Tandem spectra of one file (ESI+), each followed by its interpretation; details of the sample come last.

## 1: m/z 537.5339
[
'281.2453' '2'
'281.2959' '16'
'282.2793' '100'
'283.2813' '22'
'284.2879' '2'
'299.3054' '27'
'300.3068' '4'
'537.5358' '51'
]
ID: [M+H]+ of C34H68N2O2; a weak lead is N-[2-(hexadecanoylamino)ethyl]hexadecanamide, CCCCCCCCCCCCCCCC(=O)NCCNC(=O)CCCCCCCCCCCCCCC or something close to it. Likely class: Fatty Acyls. RT = 627 s.
Annotated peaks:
537.5358 C34H69N2O2+ precursor
299.3054 C18H39N2O+
282.2793 C18H36NO+
281.2959 C18H37N2+
Possible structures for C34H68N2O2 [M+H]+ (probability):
N-[2-(hexadecanoylamino)ethyl]hexadecanamide, CCCCCCCCCCCCCCCC(=O)NCCNC(=O)CCCCCCCCCCCCCCC 0.68
none of these 0.32

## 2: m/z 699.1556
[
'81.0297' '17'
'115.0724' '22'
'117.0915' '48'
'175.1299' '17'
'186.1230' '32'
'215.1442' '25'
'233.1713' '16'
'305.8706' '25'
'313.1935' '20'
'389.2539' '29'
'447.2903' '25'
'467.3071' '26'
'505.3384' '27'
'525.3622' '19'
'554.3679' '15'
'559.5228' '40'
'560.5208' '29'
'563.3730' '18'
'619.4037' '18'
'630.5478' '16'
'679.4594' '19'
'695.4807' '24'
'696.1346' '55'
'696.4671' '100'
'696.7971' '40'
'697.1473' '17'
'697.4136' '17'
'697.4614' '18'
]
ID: Small ions: 117.0915 C6H13O2+. RT = 629 s

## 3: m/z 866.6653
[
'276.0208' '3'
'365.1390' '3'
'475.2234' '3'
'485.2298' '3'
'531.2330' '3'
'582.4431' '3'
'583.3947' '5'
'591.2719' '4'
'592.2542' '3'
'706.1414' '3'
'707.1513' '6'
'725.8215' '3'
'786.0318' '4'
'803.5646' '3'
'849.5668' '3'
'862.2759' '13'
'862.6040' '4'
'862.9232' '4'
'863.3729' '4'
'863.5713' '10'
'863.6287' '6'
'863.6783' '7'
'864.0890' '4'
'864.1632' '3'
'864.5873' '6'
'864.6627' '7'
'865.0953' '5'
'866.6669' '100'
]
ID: Tentative composition C48H93NNaO10+. This ion alone may not settle the call. RT = 638 s

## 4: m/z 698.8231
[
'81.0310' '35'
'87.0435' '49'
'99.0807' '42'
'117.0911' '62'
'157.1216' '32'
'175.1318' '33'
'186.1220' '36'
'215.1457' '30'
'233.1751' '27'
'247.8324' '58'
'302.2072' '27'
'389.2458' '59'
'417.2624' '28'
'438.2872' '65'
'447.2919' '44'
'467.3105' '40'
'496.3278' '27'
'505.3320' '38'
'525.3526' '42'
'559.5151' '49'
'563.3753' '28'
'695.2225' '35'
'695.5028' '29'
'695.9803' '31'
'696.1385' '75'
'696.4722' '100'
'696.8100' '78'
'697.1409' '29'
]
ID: Small ions: 117.0911 C6H13O2+, 99.0807 C6H11O+, 87.0435 C4H7O2+. RT = 631 s

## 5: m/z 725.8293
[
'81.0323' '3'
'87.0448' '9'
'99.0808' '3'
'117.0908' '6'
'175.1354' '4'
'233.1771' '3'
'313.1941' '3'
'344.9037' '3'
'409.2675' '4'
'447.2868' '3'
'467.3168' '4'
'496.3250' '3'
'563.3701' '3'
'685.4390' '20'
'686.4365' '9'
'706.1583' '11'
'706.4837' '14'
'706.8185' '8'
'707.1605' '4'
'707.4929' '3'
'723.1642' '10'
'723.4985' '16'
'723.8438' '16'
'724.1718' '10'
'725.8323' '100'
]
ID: Small ions: 99.0808 C6H11O+, 87.0448 C4H7O2+. RT = 644 s

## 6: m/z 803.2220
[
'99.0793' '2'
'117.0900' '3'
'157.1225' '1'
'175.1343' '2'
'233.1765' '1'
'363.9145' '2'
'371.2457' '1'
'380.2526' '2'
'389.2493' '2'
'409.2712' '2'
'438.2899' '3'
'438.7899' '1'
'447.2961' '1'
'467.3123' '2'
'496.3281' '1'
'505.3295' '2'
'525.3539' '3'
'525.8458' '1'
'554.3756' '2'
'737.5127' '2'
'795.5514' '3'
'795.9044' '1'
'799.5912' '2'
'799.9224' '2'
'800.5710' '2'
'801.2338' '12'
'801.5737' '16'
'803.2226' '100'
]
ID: Tentative composition C34H43O22+. This ion alone may not settle the call. RT = 630 s

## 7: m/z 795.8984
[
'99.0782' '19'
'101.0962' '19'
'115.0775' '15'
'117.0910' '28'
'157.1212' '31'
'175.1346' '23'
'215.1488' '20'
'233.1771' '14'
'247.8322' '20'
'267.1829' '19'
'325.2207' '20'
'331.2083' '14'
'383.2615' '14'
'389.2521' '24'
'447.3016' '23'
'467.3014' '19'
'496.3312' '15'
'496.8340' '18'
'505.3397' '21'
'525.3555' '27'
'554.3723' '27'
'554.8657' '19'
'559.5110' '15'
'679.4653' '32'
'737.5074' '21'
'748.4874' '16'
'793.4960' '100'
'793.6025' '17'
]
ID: Small ions: 117.0910 C6H13O2+, 101.0962 C6H13O+. RT = 627 s

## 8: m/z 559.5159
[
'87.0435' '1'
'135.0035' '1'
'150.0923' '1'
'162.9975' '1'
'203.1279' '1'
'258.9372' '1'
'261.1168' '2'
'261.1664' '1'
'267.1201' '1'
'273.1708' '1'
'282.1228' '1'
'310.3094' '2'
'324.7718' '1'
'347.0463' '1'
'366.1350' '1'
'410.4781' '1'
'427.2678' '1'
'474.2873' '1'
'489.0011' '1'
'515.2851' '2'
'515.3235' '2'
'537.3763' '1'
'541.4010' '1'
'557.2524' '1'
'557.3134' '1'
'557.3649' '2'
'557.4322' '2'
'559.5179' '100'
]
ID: Tentative composition C34H68N2NaO2+. This ion alone may not settle the call. RT = 625 s

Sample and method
Sample origin: Homo sapiens
Acquired on: maXis
Study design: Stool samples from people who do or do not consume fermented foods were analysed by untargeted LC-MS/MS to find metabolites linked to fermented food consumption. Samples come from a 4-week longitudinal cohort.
Run details: material: feces
Title: Danone fermentation study
Tags: fecal, fermentation, fermented foods
MassIVE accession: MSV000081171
